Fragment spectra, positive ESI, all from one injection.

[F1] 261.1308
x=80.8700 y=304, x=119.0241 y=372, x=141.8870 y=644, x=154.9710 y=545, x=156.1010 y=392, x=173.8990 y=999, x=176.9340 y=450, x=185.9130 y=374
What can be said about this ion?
Best ion formula, uncertain: C10H22NaO6+. This ion alone may not settle the call. tR 6.3 min.

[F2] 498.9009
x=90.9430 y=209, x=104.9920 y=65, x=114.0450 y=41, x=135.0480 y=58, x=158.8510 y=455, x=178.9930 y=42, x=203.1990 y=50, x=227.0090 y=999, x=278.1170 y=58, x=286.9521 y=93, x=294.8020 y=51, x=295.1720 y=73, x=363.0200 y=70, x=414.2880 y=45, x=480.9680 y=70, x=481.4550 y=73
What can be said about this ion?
Likely inorganic or metal-containing ion. This scan alone may not settle the call. Confidence 0.56. tR 6.4 min.

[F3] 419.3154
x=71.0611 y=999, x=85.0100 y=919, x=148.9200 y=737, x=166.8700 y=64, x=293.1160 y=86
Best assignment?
Ion formula C26H43O4+; adduct and structure open. This scan alone may not settle the call. Much of the strong signal is not assigned to this ion. tR 6.4 min.

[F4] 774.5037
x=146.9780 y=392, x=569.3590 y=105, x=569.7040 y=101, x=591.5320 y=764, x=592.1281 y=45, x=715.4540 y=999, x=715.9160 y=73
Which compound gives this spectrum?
Best ion formula, uncertain: C42H74NNaO8P+. This scan alone may not settle the call. tR 6.5 min.

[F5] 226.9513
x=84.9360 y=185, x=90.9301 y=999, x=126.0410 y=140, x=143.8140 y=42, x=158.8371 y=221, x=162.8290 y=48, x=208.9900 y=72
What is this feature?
Likely inorganic or metal-containing ion. Confidence 0.65. tR 6.6 min.

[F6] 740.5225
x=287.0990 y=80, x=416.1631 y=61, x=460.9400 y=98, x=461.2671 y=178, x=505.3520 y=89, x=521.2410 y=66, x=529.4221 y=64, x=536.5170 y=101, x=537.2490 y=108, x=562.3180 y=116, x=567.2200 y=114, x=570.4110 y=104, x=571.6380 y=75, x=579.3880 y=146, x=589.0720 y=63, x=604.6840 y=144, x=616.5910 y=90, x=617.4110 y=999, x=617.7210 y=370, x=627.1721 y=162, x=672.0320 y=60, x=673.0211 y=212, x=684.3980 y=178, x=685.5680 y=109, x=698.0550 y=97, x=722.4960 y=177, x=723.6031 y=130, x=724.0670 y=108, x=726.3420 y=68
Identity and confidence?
Best ion formula, uncertain: C41H75NO8P+. Much of the strong signal is not assigned to this ion. tR 6.7 min.

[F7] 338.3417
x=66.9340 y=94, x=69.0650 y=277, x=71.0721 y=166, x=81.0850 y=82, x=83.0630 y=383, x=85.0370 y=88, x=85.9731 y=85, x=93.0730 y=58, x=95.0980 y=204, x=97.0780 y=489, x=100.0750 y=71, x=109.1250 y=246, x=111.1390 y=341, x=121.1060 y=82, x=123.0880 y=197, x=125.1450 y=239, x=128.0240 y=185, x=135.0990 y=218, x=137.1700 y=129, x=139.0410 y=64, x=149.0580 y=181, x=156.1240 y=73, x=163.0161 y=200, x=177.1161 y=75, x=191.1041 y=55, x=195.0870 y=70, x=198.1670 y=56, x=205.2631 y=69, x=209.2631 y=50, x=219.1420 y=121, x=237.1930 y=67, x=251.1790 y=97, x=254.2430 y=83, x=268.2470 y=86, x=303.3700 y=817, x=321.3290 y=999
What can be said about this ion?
Ion formula C22H44NO+; adduct and structure open. This scan alone may not settle the call. tR 6.8 min.

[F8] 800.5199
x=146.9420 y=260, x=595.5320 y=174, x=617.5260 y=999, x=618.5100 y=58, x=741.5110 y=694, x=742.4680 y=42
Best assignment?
Best ion formula, uncertain: C44H76NNaO8P+. This scan alone may not settle the call. tR 6.8 min.

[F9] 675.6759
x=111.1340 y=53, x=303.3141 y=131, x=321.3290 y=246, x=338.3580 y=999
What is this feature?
Ion formula C44H87N2O2+; adduct and structure open. This scan alone may not settle the call. Much of the strong signal is not assigned to this ion. tR 6.8 min.

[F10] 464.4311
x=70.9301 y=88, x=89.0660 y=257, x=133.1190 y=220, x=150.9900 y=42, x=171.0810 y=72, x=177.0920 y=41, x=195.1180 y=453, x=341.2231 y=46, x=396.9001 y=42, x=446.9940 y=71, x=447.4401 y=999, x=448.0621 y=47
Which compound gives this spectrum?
Ion formula C26H58NO5+; adduct and structure open. This scan alone may not settle the call. Much of the strong signal is not assigned to this ion. tR 6.9 min.

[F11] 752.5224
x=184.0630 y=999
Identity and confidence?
Best ion formula, uncertain: C42H75NO8P+. This scan alone may not settle the call. tR 6.9 min.

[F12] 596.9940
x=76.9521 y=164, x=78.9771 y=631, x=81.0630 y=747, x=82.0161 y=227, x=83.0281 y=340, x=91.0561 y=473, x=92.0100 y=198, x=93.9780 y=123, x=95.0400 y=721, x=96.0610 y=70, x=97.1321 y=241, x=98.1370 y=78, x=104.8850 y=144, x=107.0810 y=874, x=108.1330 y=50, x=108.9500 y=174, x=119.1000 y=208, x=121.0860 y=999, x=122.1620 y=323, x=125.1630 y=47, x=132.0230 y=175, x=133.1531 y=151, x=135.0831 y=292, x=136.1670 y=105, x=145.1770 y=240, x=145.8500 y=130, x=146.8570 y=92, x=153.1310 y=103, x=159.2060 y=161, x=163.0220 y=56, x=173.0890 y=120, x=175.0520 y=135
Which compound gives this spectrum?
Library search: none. Formula: undetermined. Low-mass fragments fit 121.0860 C5H13O3+, 107.0810 C3H11N2O2+. tR 7.0 min.

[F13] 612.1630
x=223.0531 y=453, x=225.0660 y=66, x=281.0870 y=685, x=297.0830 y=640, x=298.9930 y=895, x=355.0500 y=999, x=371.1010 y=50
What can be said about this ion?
Likely siloxane background ion. This scan alone may not settle the call. Confidence 0.93. tR 7.1 min.

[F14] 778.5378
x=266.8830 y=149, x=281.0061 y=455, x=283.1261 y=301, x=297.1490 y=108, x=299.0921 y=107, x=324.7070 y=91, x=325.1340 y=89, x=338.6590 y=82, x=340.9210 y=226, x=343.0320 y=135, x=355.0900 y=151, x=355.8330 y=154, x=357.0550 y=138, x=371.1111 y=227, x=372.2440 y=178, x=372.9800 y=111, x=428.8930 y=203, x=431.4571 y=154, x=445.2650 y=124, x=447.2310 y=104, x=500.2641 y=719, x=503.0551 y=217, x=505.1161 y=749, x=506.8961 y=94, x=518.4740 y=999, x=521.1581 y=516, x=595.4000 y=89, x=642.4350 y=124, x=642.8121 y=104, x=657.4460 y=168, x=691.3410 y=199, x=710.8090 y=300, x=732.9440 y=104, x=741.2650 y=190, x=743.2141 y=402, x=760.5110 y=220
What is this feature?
Best ion formula, uncertain: C44H77NO8P+. Much of the strong signal is not assigned to this ion. tR 7.3 min.

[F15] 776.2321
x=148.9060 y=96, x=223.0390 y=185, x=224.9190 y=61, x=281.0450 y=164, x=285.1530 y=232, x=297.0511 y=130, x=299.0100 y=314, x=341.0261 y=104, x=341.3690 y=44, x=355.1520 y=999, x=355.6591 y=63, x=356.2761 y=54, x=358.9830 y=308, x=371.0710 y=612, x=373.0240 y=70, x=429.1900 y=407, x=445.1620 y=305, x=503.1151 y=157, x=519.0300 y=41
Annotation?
Likely siloxane background ion. This scan alone may not settle the call. Confidence 0.93. tR 7.3 min.

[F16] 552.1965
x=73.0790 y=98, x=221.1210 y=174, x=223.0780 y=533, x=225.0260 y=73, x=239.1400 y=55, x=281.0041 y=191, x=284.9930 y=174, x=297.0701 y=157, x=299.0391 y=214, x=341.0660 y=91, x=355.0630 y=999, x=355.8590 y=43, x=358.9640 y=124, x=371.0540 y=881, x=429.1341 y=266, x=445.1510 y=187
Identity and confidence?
Likely siloxane background ion. This scan alone may not settle the call. Confidence 0.93. tR 7.4 min.

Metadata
Species: Komagataella phaffii
Mass spectrometer: Orbitrap ID-X
Material: yeast cells
Method: reverse phase, positive mode, MSn (MS3) on Orbitrap ID-X
Data set: Komagataella phaffii lipids RP IDX
